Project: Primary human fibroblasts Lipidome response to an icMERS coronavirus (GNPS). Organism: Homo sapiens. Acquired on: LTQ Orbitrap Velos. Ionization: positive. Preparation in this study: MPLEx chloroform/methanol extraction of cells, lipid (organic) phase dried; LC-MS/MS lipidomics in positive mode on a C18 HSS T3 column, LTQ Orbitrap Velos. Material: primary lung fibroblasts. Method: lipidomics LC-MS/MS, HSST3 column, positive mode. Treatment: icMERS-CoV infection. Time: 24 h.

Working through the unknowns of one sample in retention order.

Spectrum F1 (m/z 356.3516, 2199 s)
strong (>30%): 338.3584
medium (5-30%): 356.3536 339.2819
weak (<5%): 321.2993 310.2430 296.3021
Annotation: Tentative composition C22H46NO2+. Some main peaks are unassigned, so the spectrum may be mixed.

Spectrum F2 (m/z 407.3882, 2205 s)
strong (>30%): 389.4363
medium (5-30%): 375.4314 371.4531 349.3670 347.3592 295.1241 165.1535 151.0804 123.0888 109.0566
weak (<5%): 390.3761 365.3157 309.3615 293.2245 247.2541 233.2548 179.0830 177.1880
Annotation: The ion is C27H51O2+. This scan alone may not settle the call. Some main peaks are unassigned, so the spectrum may be mixed.

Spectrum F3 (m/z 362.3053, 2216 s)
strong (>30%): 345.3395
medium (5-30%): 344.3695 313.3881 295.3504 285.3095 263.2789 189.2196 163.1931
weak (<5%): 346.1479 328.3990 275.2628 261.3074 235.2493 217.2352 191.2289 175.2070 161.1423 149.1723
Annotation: Tentative composition C23H40NO2+. This scan alone may not settle the call. Some main peaks are unassigned, so the spectrum may be mixed.

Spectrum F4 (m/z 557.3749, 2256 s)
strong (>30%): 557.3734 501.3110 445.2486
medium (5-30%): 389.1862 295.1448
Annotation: Losses from the precursor: C4H8 to 501.3110. Formula candidates: C34H54O4P+ 0.09. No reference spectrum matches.

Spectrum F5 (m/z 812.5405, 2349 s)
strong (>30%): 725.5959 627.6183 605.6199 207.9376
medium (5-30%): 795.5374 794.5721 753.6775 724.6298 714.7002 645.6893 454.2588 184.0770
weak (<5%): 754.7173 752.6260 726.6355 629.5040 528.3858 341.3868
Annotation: Tentative composition C44H79NO10P+. Some main peaks are unassigned, so the spectrum may be mixed.

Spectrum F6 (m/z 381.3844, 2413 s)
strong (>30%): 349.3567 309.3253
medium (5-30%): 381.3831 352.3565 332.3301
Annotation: Losses from the precursor: CH4O to 349.3567. Formula candidates: C24H49N2O+ 0.28. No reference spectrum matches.

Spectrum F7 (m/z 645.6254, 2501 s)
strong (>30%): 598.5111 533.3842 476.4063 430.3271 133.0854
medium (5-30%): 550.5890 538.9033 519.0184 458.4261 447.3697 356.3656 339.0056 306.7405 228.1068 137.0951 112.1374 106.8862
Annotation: Tentative composition C40H82N2NaO2+. This ion alone may not settle the call.

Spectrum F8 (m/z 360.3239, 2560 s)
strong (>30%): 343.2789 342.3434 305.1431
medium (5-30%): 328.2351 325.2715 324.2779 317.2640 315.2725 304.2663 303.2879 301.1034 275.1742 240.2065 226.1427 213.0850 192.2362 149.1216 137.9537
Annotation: Tentative composition C24H42NO+. This scan alone may not settle the call.

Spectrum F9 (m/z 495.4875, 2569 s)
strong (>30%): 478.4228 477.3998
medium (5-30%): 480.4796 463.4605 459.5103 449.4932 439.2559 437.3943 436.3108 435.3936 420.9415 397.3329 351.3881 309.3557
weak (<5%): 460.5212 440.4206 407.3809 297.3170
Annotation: Losses from the precursor: CH4O to 463.4605, HCl to 459.5103. Formula: undetermined. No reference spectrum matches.

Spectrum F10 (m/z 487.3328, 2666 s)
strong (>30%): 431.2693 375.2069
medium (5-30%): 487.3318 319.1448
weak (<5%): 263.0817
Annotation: Ion C30H48O3P+, likely [M+H]+ of C30H47O3P; structure open. Class: Benzene and substituted derivatives. Confidence 0.80.
Peaks: 319.1448: C18H24O3P+; 375.2069: C22H32O3P+; 431.2693: C26H40O3P+; 487.3318: C30H48O3P+ precursor
Possible structures for C30H47O3P [M+H]+ (probability): CCP(=O)(Oc1ccc(C(C)(C)C)cc1C(C)(C)C)Oc1ccc(C(C)(C)C)cc1C(C)(C)C (in silico): 0.13; bis(2,4-ditert-butylphenyl) ethyl phosphite, CCOP(Oc1ccc(C(C)(C)C)cc1C(C)(C)C)Oc1ccc(C(C)(C)C)cc1C(C)(C)C: 0.06; bis(2,4-ditert-butyl-6-methylphenyl) hydrogen phosphite, Cc1cc(C(C)(C)C)cc(C(C)(C)C)c1OP(O)Oc1c(C)cc(C(C)(C)C)cc1C(C)(C)C: 0.04; not listed: 0.77

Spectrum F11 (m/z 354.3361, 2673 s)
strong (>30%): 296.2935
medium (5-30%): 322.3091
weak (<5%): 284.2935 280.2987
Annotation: Formula candidates: C22H44NO2+ 0.83. If right, neutral C22H43NO2, [M+H]+. If C22H44NO2+: assigned ions: 322.3091 C21H40NO+, 296.2935 C19H38NO+. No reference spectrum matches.

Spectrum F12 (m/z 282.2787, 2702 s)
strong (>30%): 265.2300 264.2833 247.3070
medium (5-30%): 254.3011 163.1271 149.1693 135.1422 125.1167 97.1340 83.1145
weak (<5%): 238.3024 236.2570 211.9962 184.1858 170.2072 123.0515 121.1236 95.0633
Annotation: Tentative composition C18H36NO+. Some main peaks are unassigned, so the spectrum may be mixed.

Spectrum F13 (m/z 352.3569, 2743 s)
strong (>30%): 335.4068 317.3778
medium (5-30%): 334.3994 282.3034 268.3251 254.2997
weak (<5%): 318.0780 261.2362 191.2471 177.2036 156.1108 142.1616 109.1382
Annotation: The ion is C23H46NO+. This scan alone may not settle the call. Some main peaks are unassigned, so the spectrum may be mixed.

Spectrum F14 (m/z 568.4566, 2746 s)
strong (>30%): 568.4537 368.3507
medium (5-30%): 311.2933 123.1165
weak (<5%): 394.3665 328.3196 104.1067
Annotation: Ion C33H62NO6+, likely [M+H]+ of C33H61NO6; structure open. Confidence 0.82.
Peaks: 123.1165: C9H15+; 311.2933: C20H39O2+; 368.3507: C23H46NO2+; 394.3665: C25H48NO2+; 568.4537: C33H62NO6+ precursor
Possible structures for C33H61NO6 [M+H]+ (probability): CCCCCCCCCCCCCCCCCC(=O)OCCN1C(C)(C)CC(OC(=O)CCC(=O)O)CC1(C)C (in silico): 0.21; not listed: 0.79

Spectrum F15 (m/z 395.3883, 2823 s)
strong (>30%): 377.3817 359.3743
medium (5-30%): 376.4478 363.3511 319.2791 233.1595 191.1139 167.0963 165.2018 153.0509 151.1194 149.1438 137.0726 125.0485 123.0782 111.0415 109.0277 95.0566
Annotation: The ion is C26H51O2+. This scan alone may not settle the call.
